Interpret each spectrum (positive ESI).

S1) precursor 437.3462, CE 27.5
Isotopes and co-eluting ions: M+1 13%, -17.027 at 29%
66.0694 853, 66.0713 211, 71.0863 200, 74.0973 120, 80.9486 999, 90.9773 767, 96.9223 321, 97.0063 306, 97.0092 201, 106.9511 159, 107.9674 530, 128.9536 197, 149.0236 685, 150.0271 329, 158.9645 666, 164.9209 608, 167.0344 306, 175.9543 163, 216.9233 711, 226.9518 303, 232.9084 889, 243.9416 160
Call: Ion formula C26H46NO4+; adduct and structure open. What was isolated is the M+1 isotope of that ion. RT = 1127 s

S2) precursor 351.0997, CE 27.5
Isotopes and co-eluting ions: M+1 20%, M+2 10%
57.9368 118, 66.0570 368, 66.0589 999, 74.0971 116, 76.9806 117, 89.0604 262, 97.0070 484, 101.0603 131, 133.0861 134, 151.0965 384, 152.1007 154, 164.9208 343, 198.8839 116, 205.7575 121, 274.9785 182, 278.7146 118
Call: Ion formula C19H20KO4+; adduct and structure open. Another ion of the same compound would help confirm this. Some main peaks are unassigned, so the spectrum may be mixed. RT = 1127 s

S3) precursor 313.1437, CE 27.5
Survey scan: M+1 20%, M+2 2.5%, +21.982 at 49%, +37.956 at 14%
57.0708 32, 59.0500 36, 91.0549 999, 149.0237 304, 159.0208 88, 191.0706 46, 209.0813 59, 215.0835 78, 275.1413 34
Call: [M+H]+ of C19H20O4; probably Benzyl butyl phthalate, CCCCOC(=O)c1ccccc1C(=O)OCc1ccccc1 or a near isomer. Estimated probability 0.83. RT = 1128 s.
Annotated peaks: 209.0813 C11H13O4+; 191.0706 C11H11O3+; 149.0237 C8H5O3+; 91.0549 C7H7+
Candidates for C19H20O4 [M+H]+, with the chance of each: Benzyl butyl phthalate, CCCCOC(=O)c1ccccc1C(=O)OCc1ccccc1, p=0.83; none of these, p=0.17

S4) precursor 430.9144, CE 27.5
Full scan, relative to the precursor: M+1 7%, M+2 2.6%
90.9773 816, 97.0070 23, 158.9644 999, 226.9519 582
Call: Reads as salt cluster ion (C6H6O12Na7+). Estimated probability 0.84. RT = 1128 s

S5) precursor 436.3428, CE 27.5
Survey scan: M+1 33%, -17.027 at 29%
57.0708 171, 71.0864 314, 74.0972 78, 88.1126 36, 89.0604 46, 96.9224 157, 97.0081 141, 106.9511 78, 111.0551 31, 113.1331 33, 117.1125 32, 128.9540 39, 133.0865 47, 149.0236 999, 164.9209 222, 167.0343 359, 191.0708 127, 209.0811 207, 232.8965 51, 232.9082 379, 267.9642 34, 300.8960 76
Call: Tentatively Diisononyl phthalate, CC(C)CCCCCCOC(=O)c1ccccc1C(=O)OCCCCCCC(C)C or a related isomer (C26H42O4, [M+NH4]+). Class: Benzene and substituted derivatives. Estimated probability 0.67. RT = 1128 s.
Annotated peaks: 209.0811 C11H13O4+; 191.0708 C11H11O3+; 167.0343 C8H7O4+; 149.0236 C8H5O3+; 71.0864 C5H11+; 57.0708 C4H9+
Candidates for C26H42O4 [M+NH4]+, with the chance of each: Diisononyl phthalate, CC(C)CCCCCCOC(=O)c1ccccc1C(=O)OCCCCCCC(C)C, p=0.27; 3-O-pentadecyl 1-O-propyl benzene-1,3-dicarboxylate, CCCCCCCCCCCCCCCOC(=O)c1cccc(C(=O)OCCC)c1, p=0.03; Dinonyl phthalate, CCCCCCCCCOC(=O)c1ccccc1C(=O)OCCCCCCCCC, p=0.03; Octyl decyl phthalate, CCCCCCCCCCOC(=O)c1ccccc1C(=O)OCCCCCCCC, p=0.03; none of these, p=0.64

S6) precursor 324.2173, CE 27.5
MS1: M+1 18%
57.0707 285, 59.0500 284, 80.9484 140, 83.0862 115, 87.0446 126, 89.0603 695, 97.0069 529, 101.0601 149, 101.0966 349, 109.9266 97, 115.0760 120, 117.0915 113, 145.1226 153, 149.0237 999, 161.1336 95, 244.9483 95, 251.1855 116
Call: Tentatively Dipentyl phthalate, CCCCCOC(=O)c1ccccc1C(=O)OCCCCC or a related isomer (C18H26O4, [M+NH4]+). Estimated probability 0.57. RT = 1129 s.
Annotated peaks: 161.1336 C12H17+; 149.0237 C8H5O3+; 145.1226 C8H17O2+; 117.0915 C6H13O2+; 115.0760 C6H11O2+; 101.0966 C6H13O+; 101.0601 C5H9O2+; 87.0446 C4H7O2+; 83.0862 C6H11+; 59.0500 C3H7O+; 57.0707 C4H9+

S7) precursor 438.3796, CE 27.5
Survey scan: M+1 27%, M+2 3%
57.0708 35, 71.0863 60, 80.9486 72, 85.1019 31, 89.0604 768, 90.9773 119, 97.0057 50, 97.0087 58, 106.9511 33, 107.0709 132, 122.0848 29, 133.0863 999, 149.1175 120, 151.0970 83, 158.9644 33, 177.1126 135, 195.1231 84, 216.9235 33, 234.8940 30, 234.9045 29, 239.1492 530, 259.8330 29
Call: Likely formula C23H48O6 ([M+NH4]+, ion C23H52NO6+). Class: Organooxygen compounds. Estimated probability 0.87. RT = 1129 s.
Annotated peaks: 239.1492 C10H23O6+; 195.1231 C8H19O5+; 151.0970 C6H15O4+; 149.1175 C7H17O3+; 107.0709 C4H11O3+; 71.0863 C5H11+
Candidates for C23H48O6 [M+NH4]+, with the chance of each: 2-[2-[2-[2-(2-tridecoxyethoxy)ethoxy]ethoxy]ethoxy]ethanol, CCCCCCCCCCCCCOCCOCCOCCOCCOCCO, p=0.13; CCCCCCCCCCCC(C)OCCOCCOCCOCCOCCO (in silico), p=0.08; CCCCCCCC(CCCCC)OCCOCCOCCOCCOCCO, p=0.03; none of these, p=0.76

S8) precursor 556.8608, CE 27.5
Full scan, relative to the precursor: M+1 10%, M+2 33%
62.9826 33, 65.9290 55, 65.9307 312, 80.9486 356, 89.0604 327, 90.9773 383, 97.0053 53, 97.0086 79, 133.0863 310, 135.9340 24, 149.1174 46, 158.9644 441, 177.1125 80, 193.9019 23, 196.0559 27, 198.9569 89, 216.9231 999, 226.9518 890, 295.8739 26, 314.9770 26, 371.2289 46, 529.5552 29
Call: Likely inorganic or metal-containing ion. Estimated probability 0.80. RT = 1129 s

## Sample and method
Organism or sample type: Homo sapiens
Mass spectrometer: Thermo Q Exactive Orbitrap
Run details: material: Adipocyte spheroids; time: day 12; extract: ACN phase; strain: TERT-hWA; method: ACN phase; reversed phase C18; positive mode; treatment: adipogenic differentiation cocktail
Project: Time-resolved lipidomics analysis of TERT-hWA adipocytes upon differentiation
